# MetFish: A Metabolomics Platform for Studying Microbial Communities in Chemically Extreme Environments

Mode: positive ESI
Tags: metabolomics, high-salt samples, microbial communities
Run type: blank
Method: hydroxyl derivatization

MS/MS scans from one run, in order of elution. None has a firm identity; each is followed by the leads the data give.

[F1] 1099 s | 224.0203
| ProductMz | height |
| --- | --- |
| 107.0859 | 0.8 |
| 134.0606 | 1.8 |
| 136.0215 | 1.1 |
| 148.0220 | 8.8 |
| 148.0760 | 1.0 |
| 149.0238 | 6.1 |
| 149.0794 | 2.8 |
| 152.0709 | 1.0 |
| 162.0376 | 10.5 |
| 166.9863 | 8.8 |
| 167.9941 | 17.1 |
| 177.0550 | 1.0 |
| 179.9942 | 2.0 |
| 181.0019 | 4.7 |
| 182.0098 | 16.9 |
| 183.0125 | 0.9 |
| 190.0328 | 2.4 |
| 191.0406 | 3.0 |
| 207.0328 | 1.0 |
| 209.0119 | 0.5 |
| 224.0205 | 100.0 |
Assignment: Likely 1-(1,3-benzothiazol-2-ylsulfanyl)propan-2-one, CC(=O)CSc1nc2ccccc2s1 (C10H9NOS2, [M+H]+). Likely class: Benzothiazoles. Confidence 0.75.
Fragment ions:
134.0606 C8H8NO+ (loss of C2H2S2)
136.0215 C7H6NS+ (*c1nc2ccccc2s1)
148.0220 C8H6NS+ (loss of C2H4OS)
148.0760 C9H10NO+ (loss of CS2)
162.0376 C9H8NS+ (loss of CH2OS)
166.9863 C7H5NS2+•
167.9941 C7H6NS2+ (*Sc1nc2ccccc2s1)
179.9942 C8H6NS2+ (loss of C2H4O)
181.0019 C8H7NS2+•
182.0098 C8H8NS2+ (loss of C2H2O)
190.0328 C10H8NOS+ (loss of H2S)
191.0406 C10H9NOS+•
224.0205 precursor
Chance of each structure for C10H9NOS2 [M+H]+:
0.75 1-(1,3-benzothiazol-2-ylsulfanyl)propan-2-one, CC(=O)CSc1nc2ccccc2s1
0.25 not listed

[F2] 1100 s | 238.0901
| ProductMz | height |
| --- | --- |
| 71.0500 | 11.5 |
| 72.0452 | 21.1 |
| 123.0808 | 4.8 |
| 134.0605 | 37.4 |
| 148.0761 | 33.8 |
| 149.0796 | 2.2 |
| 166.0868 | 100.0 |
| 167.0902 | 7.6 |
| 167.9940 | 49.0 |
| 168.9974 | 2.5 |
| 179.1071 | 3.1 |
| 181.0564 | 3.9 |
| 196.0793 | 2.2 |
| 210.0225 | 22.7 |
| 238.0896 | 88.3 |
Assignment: Small ions: 72.0452 C3H6NO+, 71.0500 C4H7O+. Formula: undetermined. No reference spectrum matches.

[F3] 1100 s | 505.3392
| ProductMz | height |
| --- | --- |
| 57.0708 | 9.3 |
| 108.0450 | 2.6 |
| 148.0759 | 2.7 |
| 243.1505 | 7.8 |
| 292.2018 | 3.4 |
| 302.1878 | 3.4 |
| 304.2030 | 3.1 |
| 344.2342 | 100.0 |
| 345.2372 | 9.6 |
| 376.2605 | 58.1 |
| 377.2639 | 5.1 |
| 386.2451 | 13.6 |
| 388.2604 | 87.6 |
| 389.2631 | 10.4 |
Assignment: Small ions: 57.0708 C4H9+. Candidate ion formulas, none certain: C27H45N4O5+ 0.16. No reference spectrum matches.
